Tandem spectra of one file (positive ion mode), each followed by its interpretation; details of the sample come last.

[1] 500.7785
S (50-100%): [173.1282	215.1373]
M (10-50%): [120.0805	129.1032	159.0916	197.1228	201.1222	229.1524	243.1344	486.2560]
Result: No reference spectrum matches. No confident formula. Small ions: 173.1282 C8H17N2O2+, 159.0916 C10H11N2+, 120.0805 C8H10N+. RT = 3.6 min

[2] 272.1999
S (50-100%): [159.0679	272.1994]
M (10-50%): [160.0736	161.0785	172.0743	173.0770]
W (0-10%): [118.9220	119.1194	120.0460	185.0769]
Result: Tentatively 2-Nonylquinolin-4(1h)-One, CCCCCCCCCc1cc(=O)c2ccccc2[nH]1 (C18H25NO, [M+H]+). Likely class: Quinolines and derivatives. A better scan would help confirm this. (p = 0.61). RT = 6.3 min.
Candidates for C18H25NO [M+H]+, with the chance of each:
- 2-Nonylquinolin-4(1h)-One, CCCCCCCCCc1cc(=O)c2ccccc2[nH]1 0.61
- 3-methyl-2-octyl-1H-quinolin-4-one, CCCCCCCCc1[nH]c2ccccc2c(=O)c1C 0.04
- other 0.35
Peak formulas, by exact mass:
- 159.0679 C10H9NO+•
- 172.0743 C11H10NO+
- 272.1994 precursor

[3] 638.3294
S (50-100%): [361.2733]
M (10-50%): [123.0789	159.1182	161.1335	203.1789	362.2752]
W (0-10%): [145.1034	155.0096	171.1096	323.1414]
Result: Tentatively the lipid LPI 20:4 (C29H49O12P, [M+NH4]+). A better scan would help confirm this. (p = 0.69). RT = 6.4 min.
Peak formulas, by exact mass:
- 155.0096 C3H8O5P+
- 203.1789 C15H23+
- 361.2733 C23H37O3+

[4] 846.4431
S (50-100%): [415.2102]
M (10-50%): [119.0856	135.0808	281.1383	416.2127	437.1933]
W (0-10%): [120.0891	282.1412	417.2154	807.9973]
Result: Ion formula probably C48H64NO12+. Another ion of the same compound would help confirm this. (p = 0.64). RT = 6.1 min.
Peak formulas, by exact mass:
- 119.0856 C9H11+
- 135.0808 C9H11O+
- 281.1383 C15H21O5+
- 415.2102 C24H31O6+
- 437.1933 C26H29O6+

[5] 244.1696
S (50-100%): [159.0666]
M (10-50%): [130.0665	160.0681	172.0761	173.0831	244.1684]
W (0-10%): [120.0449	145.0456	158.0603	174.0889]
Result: Ion formula probably C16H22NO+. A better scan would help confirm this. (p = 0.63). RT = 5.4 min.
Candidates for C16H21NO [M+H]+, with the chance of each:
- HHQ, CCCCCCCc1cc(=O)c2ccccc2[nH]1 0.19
- 2-(5-methylhexyl)-1H-quinolin-4-one, CC(C)CCCCc1cc(=O)c2ccccc2[nH]1 0.05
- other 0.76
Peak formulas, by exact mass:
- 158.0603 C10H8NO+ (loss of C6H14)
- 159.0666 C10H9NO+•
- 172.0761 C11H10NO+ (loss of C5H12)
- 173.0831 C11H11NO+•
- 244.1684 precursor

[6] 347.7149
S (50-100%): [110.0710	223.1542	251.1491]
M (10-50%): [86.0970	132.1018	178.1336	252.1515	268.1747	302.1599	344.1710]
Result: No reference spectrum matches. No confident formula. Small ions: 132.1018 C6H14NO2+, 86.0970 C5H12N+. RT = 3.8 min

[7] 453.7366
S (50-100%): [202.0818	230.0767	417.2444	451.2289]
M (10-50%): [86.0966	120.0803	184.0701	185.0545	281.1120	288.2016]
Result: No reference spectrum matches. No confident formula. Small ions: 120.0803 C8H10N+, 86.0966 C5H12N+. RT = 3.9 min

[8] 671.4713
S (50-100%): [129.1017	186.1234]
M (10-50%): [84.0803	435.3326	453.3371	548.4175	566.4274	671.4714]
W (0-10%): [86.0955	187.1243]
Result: C33H63N6O8+; most likely C33H62N6O8 as [M+H]+. No structure assigned. (p = 0.77). RT = 5.9 min.
Peak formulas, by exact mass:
- 84.0803 C5H10N+
- 86.0955 C5H12N+
- 129.1017 C6H13N2O+
- 186.1234 C8H16N3O2+
- 548.4175 C30H54N5O4+
- 566.4274 C30H56N5O5+
- 671.4714 precursor

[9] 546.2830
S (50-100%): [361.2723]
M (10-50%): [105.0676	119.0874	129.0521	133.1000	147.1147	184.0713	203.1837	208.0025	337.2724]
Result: Tentatively the lipid LPS 20:4 (C26H44NO9P, [M+H]+). A better scan would help confirm this. (p = 0.63). RT = 6.4 min.
Peak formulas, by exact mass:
- 133.1000 C10H13+
- 337.2724 C21H37O3+
- 361.2723 C23H37O3+

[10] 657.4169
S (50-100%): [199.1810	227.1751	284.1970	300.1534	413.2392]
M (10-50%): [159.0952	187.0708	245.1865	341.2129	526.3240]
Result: C31H57N6O9+; most likely C31H56N6O9 as [M+H]+. No structure assigned. (p = 0.89). RT = 4.3 min.
Peak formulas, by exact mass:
- 187.0708 C7H11N2O4+
- 199.1810 C11H23N2O+
- 227.1751 C12H23N2O2+
- 245.1865 C12H25N2O3+
- 284.1970 C14H26N3O3+
- 341.2129 C11H29N6O6+
- 413.2392 C19H33N4O6+

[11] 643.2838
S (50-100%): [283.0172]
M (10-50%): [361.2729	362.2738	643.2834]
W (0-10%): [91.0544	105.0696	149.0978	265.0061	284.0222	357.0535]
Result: Probably LPI 20:4, C29H49O12P, as [M+Na]+. (p = 0.83). RT = 6.4 min.
Peak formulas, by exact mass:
- 91.0544 C7H7+
- 105.0696 C8H9+
- 283.0172 C6H13NaO9P+
- 357.0535 C9H19NaO11P+
- 361.2729 C23H37O3+
- 643.2834 precursor

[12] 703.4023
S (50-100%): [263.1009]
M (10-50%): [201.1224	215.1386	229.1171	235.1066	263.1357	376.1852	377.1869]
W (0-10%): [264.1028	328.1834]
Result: C35H55N6O9+; most likely C35H54N6O9 as [M+H]+. No structure assigned. A better scan would help confirm this. (p = 0.92). RT = 4.5 min.
Peak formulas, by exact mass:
- 201.1224 C9H17N2O3+
- 215.1386 C10H19N2O3+
- 229.1171 C10H17N2O4+
- 235.1066 C12H15N2O3+
- 376.1852 C19H26N3O5+

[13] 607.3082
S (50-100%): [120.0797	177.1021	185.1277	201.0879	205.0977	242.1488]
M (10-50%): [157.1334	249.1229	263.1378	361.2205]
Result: C28H43N6O9+; most likely C28H42N6O9 as [M+H]+. No structure assigned. (p = 0.75). RT = 3.7 min.
Peak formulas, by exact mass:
- 120.0797 C8H10N+
- 157.1334 C8H17N2O+
- 177.1021 C10H13N2O+
- 185.1277 C9H17N2O2+
- 201.0879 C9H9N6+
- 205.0977 C11H13N2O2+
- 242.1488 C11H20N3O3+
- 249.1229 C13H17N2O3+
- 263.1378 C14H19N2O3+

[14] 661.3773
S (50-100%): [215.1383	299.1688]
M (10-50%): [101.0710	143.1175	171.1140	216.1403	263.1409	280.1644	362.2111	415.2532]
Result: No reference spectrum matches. No confident formula. Small ions: 101.0710 C4H9N2O+. RT = 4.1 min

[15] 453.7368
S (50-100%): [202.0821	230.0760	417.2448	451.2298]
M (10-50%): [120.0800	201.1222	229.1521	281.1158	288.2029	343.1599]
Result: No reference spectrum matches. No confident formula. Small ions: 120.0800 C8H10N+. RT = 3.8 min

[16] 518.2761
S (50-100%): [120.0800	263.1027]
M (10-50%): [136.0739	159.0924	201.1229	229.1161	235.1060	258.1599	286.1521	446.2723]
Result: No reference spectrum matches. No confident formula. Small ions: 120.0800 C8H10N+. RT = 3.7 min

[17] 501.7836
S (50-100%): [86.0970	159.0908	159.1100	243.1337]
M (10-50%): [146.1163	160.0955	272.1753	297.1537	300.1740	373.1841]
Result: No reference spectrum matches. No confident formula. Small ions: 159.0908 C10H11N2+, 86.0970 C5H12N+. RT = 4.4 min

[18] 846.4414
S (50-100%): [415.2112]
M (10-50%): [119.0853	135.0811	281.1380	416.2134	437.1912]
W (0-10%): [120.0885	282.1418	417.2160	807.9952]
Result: Ion formula probably C48H64NO12+. Another ion of the same compound would help confirm this. (p = 0.69). RT = 6.1 min.
Peak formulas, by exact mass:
- 119.0853 C9H11+
- 135.0811 C9H11O+
- 281.1380 C15H21O5+
- 415.2112 C24H31O6+
- 437.1912 C33H25O+

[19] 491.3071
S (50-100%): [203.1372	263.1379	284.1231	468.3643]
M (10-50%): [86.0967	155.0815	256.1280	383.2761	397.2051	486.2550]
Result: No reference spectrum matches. No confident formula. Small ions: 86.0967 C5H12N+. RT = 4.0 min

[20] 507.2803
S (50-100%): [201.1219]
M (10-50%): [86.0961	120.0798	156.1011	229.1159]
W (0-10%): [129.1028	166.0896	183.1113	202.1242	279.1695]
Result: Tentatively CC(C)CC(NC(=O)C(NC(=O)C(N)CCC(=O)O)C(C)C)C(=O)NC(Cc1ccccc1)C(=O)O or a related isomer (C25H38N4O7, [M+H]+). Likely class: Polypeptides. (p = 0.52). RT = 4.3 min.
Peak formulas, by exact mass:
- 86.0961 C5H12N+
- 120.0798 C8H10N+
- 129.1028 C6H13N2O+
- 156.1011 C8H14NO2+
- 183.1113 C9H15N2O2+
- 201.1219 C9H17N2O3+
- 279.1695 C15H23N2O3+

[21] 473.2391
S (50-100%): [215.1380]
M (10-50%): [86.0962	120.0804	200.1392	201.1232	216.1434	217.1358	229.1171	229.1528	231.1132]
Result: C24H33N4O6+; most likely C24H32N4O6 as [M+H]+. No structure assigned. (p = 0.90). RT = 4.0 min.
Candidates, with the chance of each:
- CC(C)C(NC(=O)C1CCCN1C(=O)C(Cc1ccccc1)NC(=O)C1CCC(=O)N1)C(=O)O as [M+H]+ (in silico) 0.17
- CC(C)C(NC(=O)C1CCCN1C(=O)C(Cc1ccccc1)NC(=O)C(N)CCC(=O)O)C(=O)O as [M+H-H2O]+ (in silico) 0.03
- other 0.80
Peak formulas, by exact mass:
- 86.0962 C5H12N+
- 120.0804 C8H10N+
- 200.1392 C9H18N3O2+
- 201.1232 C9H17N2O3+
- 215.1380 C10H19N2O3+
- 229.1171 C10H17N2O4+
- 229.1528 C11H21N2O3+
- 231.1132 C13H15N2O2+

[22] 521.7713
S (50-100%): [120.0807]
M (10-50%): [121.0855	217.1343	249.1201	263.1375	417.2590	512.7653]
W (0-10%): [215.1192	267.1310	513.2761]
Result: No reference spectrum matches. No confident formula. Small ions: 120.0807 C8H10N+. RT = 4.5 min

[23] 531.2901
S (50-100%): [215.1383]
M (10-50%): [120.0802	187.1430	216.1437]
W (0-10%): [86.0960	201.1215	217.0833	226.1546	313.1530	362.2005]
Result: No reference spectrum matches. No confident formula. Small ions: 120.0802 C8H10N+, 86.0960 C5H12N+. RT = 3.8 min

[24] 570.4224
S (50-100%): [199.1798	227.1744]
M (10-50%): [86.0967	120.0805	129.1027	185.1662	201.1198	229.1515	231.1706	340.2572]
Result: Ion formula probably C29H56N5O6+. (p = 0.57). RT = 4.6 min.
Candidates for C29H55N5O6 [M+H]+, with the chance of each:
- CC(C)CC(N)C(=O)NC(C(=O)NC(CC(C)C)C(=O)NC(CC(C)C)C(=O)NC(CC(C)C)C(=O)O)C(C)C 0.07
- CCC(C)C(N)C(=O)NC(C(=O)NC(C(=O)NC(C(=O)NC(C(=O)O)C(C)C)C(C)CC)C(C)CC)C(C)CC 0.06
- CCC(C)C(NC(=O)C(N)CC(C)C)C(=O)NC(C(=O)NC(C(=O)NC(C(=O)O)C(C)C)C(C)CC)C(C)CC (in silico) 0.04
- other 0.83
Peak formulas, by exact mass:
- 86.0967 C5H12N+
- 120.0805 C8H10N+
- 129.1027 C6H13N2O+
- 199.1798 C11H23N2O+
- 227.1744 C12H23N2O2+
- 231.1706 C11H23N2O3+
- 340.2572 C18H34N3O3+

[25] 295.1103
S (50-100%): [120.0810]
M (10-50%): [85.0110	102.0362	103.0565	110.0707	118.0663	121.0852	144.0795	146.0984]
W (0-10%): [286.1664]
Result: Ion formula probably C14H19N2O3S+. (p = 0.59). RT = 3.8 min.
Peak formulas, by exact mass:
- 85.0110 C4H5S+
- 102.0362 C4H8NS+
- 103.0565 C5H11S+
- 120.0810 C8H10N+
- 144.0795 C10H10N+

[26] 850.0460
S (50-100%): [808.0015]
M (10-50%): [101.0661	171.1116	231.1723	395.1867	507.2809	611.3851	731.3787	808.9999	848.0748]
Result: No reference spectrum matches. No confident formula. Losses from the precursor: C3H6 to 808.0015. RT = 5.6 min

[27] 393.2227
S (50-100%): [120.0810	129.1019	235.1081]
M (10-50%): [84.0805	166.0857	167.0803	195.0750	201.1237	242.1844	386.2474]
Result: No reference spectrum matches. No confident formula. Small ions: 120.0810 C8H10N+, 84.0805 C5H10N+. RT = 3.6 min

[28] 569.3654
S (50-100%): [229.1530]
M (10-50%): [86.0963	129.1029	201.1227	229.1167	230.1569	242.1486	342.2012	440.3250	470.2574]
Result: Ion formula probably C27H49N6O7+. A better scan would help confirm this. (p = 0.80). RT = 4.6 min.
Peak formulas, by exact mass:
- 86.0963 C5H12N+
- 201.1227 C9H17N2O3+
- 242.1486 C11H20N3O3+
- 342.2012 C16H28N3O5+
- 470.2574 C21H36N5O7+ (loss of C6H13N)

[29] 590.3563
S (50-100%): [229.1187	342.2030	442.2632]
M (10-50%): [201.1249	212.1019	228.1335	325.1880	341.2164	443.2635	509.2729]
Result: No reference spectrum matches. No confident formula. RT = 4.7 min

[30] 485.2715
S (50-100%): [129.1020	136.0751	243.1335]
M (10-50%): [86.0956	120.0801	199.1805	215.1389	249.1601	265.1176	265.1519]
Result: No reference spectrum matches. No confident formula. Small ions: 129.1020 C6H13N2O+, 120.0801 C8H10N+, 86.0956 C5H12N+. RT = 3.9 min

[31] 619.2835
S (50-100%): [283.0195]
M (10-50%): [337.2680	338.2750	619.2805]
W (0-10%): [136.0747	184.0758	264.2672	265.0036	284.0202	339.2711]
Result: Tentatively the lipid LPI 18:2 (C27H49O12P, [M+Na]+). A better scan would help confirm this. (p = 0.69). RT = 6.3 min

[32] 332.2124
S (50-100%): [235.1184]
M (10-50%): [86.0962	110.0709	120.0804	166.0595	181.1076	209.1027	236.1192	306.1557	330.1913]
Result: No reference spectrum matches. No confident formula. Small ions: 120.0804 C8H10N+, 110.0709 C5H8N3+, 86.0962 C5H12N+. RT = 3.6 min

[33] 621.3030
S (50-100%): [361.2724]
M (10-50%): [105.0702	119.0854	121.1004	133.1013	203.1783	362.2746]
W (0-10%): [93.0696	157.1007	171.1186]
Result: Probably LPI 20:4, C29H49O12P, as [M+H]+. (p = 0.83). RT = 6.4 min.
Peak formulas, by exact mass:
- 93.0696 C7H9+
- 105.0702 C8H9+
- 119.0854 C9H11+
- 121.1004 C9H13+
- 133.1013 C10H13+
- 157.1007 C12H13+
- 203.1783 C15H23+
- 361.2724 C23H37O3+

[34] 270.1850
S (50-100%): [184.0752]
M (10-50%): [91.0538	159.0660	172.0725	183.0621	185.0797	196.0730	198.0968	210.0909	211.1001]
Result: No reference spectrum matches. Tentative formulas, best first: C18H24NO+ (26% of fragment height). Small ions: 91.0538 C7H7+. RT = 6.0 min

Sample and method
Organism: Homo sapiens
Mass spectrometer: maXis
Study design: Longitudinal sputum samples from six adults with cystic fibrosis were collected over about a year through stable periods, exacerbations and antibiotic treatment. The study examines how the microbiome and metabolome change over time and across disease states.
Material: sputum
Method: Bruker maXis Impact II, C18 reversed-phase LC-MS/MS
Clinical group: cystic fibrosis
Extract: ethyl acetate and methanol
Project: Longitudinal CF Sputum Samples
